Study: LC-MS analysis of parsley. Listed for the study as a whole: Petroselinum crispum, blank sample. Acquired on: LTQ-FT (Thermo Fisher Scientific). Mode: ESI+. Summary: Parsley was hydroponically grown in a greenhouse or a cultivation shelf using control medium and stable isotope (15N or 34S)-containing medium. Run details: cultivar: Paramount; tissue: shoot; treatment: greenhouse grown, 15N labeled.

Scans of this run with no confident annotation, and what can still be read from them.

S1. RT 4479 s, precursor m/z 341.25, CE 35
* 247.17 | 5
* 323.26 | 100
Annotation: Tentative composition C23H33O2+. The call may need more than this one scan.

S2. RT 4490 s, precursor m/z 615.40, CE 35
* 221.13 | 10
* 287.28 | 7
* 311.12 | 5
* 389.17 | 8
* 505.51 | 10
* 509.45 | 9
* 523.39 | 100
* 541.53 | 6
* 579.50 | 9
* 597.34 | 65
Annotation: Tentative composition C40H55O5+. The call may need more than this one scan.

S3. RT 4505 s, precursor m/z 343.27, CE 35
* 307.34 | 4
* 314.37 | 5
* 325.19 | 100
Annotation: Tentative composition C20H39O2S+. The call may need more than this one scan.

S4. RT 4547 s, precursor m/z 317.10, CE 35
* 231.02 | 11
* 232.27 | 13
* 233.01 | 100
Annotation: Tentative composition C17H17O6+. This scan alone may not settle the call. Confidence 0.88.
Possible structures for C17H16O6 [M+H]+ (probability): Byakangelicol, COc1c2ccoc2c(OCC2OC2(C)C)c2oc(=O)ccc12 (0.21); none of these (0.79)

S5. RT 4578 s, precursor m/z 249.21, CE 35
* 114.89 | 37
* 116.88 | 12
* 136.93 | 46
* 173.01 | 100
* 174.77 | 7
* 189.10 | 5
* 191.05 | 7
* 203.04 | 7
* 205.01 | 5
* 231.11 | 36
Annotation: Tentative composition C13H29O4+. The call may need more than this one scan.

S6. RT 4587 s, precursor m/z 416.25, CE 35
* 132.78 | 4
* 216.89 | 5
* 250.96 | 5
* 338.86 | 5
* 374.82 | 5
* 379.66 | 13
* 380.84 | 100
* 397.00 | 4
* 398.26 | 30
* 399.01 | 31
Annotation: Tentative composition C17H38NO10+. The call may need more than this one scan.

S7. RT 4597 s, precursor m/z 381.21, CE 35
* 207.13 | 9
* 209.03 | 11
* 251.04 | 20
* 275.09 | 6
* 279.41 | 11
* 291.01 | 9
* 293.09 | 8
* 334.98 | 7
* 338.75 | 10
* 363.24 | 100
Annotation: Tentative composition C16H30N4NaO5+. The call may need more than this one scan.

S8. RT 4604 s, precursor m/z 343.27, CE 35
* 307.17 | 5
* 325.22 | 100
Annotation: Tentative composition C20H39O2S+. The call may need more than this one scan.
